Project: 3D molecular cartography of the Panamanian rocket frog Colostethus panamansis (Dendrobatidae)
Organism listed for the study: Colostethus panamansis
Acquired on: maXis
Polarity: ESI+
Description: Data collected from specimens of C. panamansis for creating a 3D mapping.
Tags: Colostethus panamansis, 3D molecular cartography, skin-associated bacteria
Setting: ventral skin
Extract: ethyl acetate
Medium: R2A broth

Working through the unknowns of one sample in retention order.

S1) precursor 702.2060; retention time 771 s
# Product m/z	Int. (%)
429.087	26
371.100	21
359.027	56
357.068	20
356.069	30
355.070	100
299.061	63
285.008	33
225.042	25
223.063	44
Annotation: Likely siloxane background ion. Estimated probability 0.95.

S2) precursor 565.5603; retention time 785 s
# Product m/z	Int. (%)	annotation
327.338	24	C20H43N2O+
311.314	27
310.308	100	C20H40NO+
309.320	23
300.307	19
299.306	38	C18H39N2O+
297.290	13	C18H37N2O+
283.280	26
282.280	82	C18H36NO+
281.293	30	C18H37N2+
Annotation: Likely N-[2-(hexadecanoylamino)ethyl]octadecanamide, CCCCCCCCCCCCCCCCCC(=O)NCCNC(=O)CCCCCCCCCCCCCCC or a close isomer (C36H72N2O2, [M+H]+). Likely class: Fatty Acyls. This scan alone may not settle the call. Estimated probability 0.73.
Possible structures for C36H72N2O2 [M+H]+ (probability): N-[2-(hexadecanoylamino)ethyl]octadecanamide, CCCCCCCCCCCCCCCCCC(=O)NCCNC(=O)CCCCCCCCCCCCCCC (73%); something else (27%)

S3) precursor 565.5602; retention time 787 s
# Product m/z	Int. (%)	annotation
511.228	6
477.214	8
327.336	8	C20H43N2O+
311.317	33
310.312	100	C20H40NO+
309.325	19	C20H41N2+
299.306	12	C18H39N2O+
283.274	12	C17H35N2O+
282.280	73	C18H36NO+
281.297	13	C18H37N2+
Annotation: Tentatively N-[2-(hexadecanoylamino)ethyl]octadecanamide, CCCCCCCCCCCCCCCCCC(=O)NCCNC(=O)CCCCCCCCCCCCCCC or a related isomer (C36H72N2O2, [M+H]+). Estimated probability 0.52.
Possible structures for C36H72N2O2 [M+H]+ (probability): N-[2-(hexadecanoylamino)ethyl]octadecanamide, CCCCCCCCCCCCCCCCCC(=O)NCCNC(=O)CCCCCCCCCCCCCCC (47%); something else (53%)

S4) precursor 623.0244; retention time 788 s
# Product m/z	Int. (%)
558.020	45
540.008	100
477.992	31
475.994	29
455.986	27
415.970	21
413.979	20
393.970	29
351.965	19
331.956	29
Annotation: Likely inorganic or metal-containing ion. This scan alone may not settle the call. Estimated probability 0.76.

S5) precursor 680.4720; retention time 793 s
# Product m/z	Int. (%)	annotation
664.458	11
663.456	40	C42H64O4P+ loss of NH3
608.390	34	C37H55NO4P+ loss of C5H12
607.391	60	C38H56O4P+ loss of C4H11N
552.331	22
551.327	100	C34H48O4P+ loss of C8H19N
496.262	15	C29H39NO4P+ loss of C13H28
495.264	83	C30H40O4P+ loss of C12H27N
440.209	9
439.204	14	C26H32O4P+
Annotation: Ion formula probably C42H67NO4P+. Estimated probability 0.63.

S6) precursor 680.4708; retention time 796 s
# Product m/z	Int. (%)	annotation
664.456	22	C41H63NO4P+ loss of CH4
663.457	44	C42H64O4P+ loss of NH3
609.401	11	C38H58O4P+ loss of C4H9N
608.393	28
607.390	88	C38H56O4P+ loss of C4H11N
552.331	38
551.327	100	C34H48O4P+ loss of C8H19N
496.265	24	C29H39NO4P+ loss of C13H28
495.266	87	C30H40O4P+ loss of C12H27N
439.205	24	C26H32O4P+
Annotation: Ion formula probably C42H67NO4P+. Likely class: Organic phosphoric acids and derivatives. Estimated probability 0.86.

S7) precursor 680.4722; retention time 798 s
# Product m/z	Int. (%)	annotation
664.458	17
663.451	44	C42H64O4P+ loss of NH3
609.393	6
608.393	39	C37H55NO4P+ loss of C5H12
607.390	76	C38H56O4P+ loss of C4H11N
552.331	36
551.329	100	C34H48O4P+ loss of C8H19N
496.264	29	C29H39NO4P+ loss of C13H28
495.265	98	C30H40O4P+ loss of C12H27N
439.200	19	C26H32O4P+
Annotation: Ion formula probably C42H67NO4P+. Estimated probability 0.63.

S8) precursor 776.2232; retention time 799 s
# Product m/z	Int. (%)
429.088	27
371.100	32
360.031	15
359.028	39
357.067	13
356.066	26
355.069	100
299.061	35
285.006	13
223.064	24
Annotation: Likely siloxane background ion. Estimated probability 0.95.

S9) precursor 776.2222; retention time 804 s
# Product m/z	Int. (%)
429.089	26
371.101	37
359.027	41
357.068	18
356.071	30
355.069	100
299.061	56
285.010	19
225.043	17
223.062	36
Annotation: Likely siloxane background ion. Estimated probability 0.95.

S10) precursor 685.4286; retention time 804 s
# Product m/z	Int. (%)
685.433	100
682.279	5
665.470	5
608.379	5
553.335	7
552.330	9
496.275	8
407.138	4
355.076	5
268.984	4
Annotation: Ion formula probably C42H63NaO4P+. Another ion of the same compound would help confirm this.

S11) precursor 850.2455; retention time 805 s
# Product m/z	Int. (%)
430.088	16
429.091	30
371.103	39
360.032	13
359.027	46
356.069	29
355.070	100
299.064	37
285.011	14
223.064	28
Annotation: Likely siloxane background ion. Estimated probability 0.95.

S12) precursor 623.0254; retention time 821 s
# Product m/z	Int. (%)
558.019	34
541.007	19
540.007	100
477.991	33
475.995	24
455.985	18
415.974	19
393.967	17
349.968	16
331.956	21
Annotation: Likely inorganic or metal-containing ion. Estimated probability 0.80.

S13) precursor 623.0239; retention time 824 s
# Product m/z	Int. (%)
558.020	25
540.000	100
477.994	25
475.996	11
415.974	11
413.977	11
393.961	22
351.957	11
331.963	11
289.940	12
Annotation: Likely inorganic or metal-containing ion. This scan alone may not settle the call. Estimated probability 0.70.

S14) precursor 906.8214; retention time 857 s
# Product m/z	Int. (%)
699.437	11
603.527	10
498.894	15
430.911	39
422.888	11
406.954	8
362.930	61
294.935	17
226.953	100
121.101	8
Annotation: Probably not a sample metabolite as such: salt cluster ion, C13H13O26Na14+. This scan alone may not settle the call. Estimated probability 0.88.

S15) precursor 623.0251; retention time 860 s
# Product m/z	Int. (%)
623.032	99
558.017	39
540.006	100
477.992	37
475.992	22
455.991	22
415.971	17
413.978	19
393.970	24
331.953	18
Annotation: Likely inorganic or metal-containing ion. Estimated probability 0.80.

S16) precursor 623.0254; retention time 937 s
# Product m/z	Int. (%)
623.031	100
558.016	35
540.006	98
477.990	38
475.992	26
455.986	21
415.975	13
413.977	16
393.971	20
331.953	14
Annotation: Likely inorganic or metal-containing ion. Estimated probability 0.80.

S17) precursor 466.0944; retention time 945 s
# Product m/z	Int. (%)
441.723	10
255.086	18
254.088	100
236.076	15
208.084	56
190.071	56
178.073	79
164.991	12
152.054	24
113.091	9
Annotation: C14H21N5O11P+; most likely C14H20N5O11P as [M+H]+. No structure assigned. Likely class: Purine nucleotides. Estimated probability 0.81.
Possible structures for C14H20N5O11P [M+H]+ (probability): O=C(O)C(CCO)Nc1nc2c(ncn2C2OC(COP(=O)(O)O)C(O)C2O)c(=O)[nH]1 (19%); CC(Nc1nc2c(ncn2C2OC(COP(=O)(O)O)C(O)C2O)c(=O)[nH]1)C(O)C(=O)O (in silico) (7%); something else (74%)

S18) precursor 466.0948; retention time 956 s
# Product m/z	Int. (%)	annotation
254.089	100
236.071	8
209.083	12
208.085	48
190.073	56
178.072	56
152.058	16
112.050	12	C4H6N3O+
102.055	8	C4H8NO2+
97.029	14	C5H5O2+
Annotation: C14H21N5O11P+; most likely C14H20N5O11P as [M+H]+. No structure assigned. Likely class: Purine nucleotides. This scan alone may not settle the call. Estimated probability 0.80.
Possible structures for C14H20N5O11P [M+H]+ (probability): O=C(O)C(CCO)Nc1nc2c(ncn2C2OC(COP(=O)(O)O)C(O)C2O)c(=O)[nH]1 (14%); CC(Nc1nc2c(ncn2C2OC(COP(=O)(O)O)C(O)C2O)c(=O)[nH]1)C(O)C(=O)O (in silico) (5%); something else (81%)

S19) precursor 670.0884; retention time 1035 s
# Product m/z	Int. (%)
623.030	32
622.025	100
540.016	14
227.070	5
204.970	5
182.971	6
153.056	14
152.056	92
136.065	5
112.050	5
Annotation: Ion formula probably C19H26N7O16P2+.

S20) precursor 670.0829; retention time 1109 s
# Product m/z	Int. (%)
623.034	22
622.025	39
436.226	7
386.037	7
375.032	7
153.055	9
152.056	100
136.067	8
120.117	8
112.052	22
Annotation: Ion formula probably C19H26N7O16P2+. This scan alone may not settle the call. Estimated probability 0.54.
Possible structures for C19H25N7O16P2 [M+H]+ (probability): Nc1nc2c(ncn2C2OC(CO)C(OP(=O)(O)OCC3OC(n4ccc(=O)[nH]c4=O)C(O)C3OP(=O)(O)O)C2O)c(=O)[nH]1 (17%); Nc1nc2c(ncn2C2OC(COP(=O)(O)OP(=O)(O)OCC3OC(n4ccc(=O)[nH]c4=O)C(O)C3O)C(O)C2O)c(=O)[nH]1 (4%); Nc1nc2c(ncn2C2OC(COP(=O)(O)O)C(OP(=O)(O)OCC3OC(n4ccc(=O)[nH]c4=O)C(O)C3O)C2O)c(=O)[nH]1 (3%); something else (76%)

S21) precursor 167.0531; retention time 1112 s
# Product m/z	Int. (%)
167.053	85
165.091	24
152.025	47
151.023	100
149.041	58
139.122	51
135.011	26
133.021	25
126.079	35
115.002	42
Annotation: Ion formula probably C5H11O6+. This scan alone may not settle the call.

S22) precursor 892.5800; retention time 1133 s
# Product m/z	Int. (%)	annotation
591.524	19
590.523	58	C34H73NO4P+
589.522	100	C38H69O4+
233.236	13
227.165	12	C13H23O3+
206.102	9	C8H16NO5+
202.079	8
188.087	13
136.061	10
95.085	15	C7H11+
Annotation: Ion formula probably C46H87NO13P+. This scan alone may not settle the call. Estimated probability 0.57.

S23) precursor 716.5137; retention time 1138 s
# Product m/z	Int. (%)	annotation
577.515	25
576.510	33	C33H71NO4P+ loss of C6H4O4
575.500	100	C37H67O4+ loss of C2H8NO4P
339.288	5	C21H39O3+
265.253	7	C18H33O+
237.219	9	C16H29O+
135.118	6	C10H15+
123.114	11
121.100	7	C9H13+
95.085	5	C7H11+
Annotation: C39H75NO8P+; most likely C39H74NO8P as [M+H]+. No structure assigned. Likely class: Glycerophospholipids. This scan alone may not settle the call. Estimated probability 0.82.

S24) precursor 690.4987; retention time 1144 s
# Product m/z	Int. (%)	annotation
551.503	21	C35H67O4+ loss of C2H6NO4P
550.495	31	C31H69NO4P+ loss of C6H4O4
549.487	100	C35H65O4+ loss of C2H8NO4P
313.275	7	C19H37O3+
311.254	10
280.265	7	C18H34NO+
239.237	6	C16H31O+
237.218	12
109.100	9	C8H13+
95.086	11	C7H11+
Annotation: C37H73NO8P+; most likely C37H72NO8P as [M+H]+. No structure assigned. Likely class: Glycerophospholipids. Estimated probability 0.93.

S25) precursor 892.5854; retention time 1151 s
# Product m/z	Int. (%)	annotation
593.515	8	C37H69O5+
591.533	17
590.523	60	C34H73NO4P+
589.519	100	C38H69O4+
532.821	10
304.079	14
286.071	13
268.058	9
250.045	8
220.038	20
Annotation: Ion formula probably C46H87NO13P+. This scan alone may not settle the call. Estimated probability 0.84.

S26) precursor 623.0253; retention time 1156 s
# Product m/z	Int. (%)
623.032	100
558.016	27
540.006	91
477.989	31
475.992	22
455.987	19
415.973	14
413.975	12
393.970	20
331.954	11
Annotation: Likely inorganic or metal-containing ion. Estimated probability 0.80.

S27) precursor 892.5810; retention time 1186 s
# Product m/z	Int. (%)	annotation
857.580	7
593.525	7	C34H74O5P+
591.514	13
590.526	43
589.521	100	C38H69O4+
326.078	10
268.063	10
220.038	10
188.092	18	C8H14NO4+
183.074	7
Annotation: Ion formula probably C46H87NO13P+. This scan alone may not settle the call. Estimated probability 0.67.

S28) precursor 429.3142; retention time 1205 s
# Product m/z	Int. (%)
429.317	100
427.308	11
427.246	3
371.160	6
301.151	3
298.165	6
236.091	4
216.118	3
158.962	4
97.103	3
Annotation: Low-mass fragments fit 97.103 C7H13+. Formula: undetermined. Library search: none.

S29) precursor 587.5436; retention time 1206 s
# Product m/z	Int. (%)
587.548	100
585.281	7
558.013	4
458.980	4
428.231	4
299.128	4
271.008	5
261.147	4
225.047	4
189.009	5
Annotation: Ion formula probably C36H72N2NaO2+. Another ion of the same compound would help confirm this.

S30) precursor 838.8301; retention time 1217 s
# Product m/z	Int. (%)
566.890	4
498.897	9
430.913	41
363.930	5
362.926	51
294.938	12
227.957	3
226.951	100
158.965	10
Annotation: Probably not a sample metabolite as such: salt cluster ion, C9H8O17F12P2Na7+. Estimated probability 0.76.
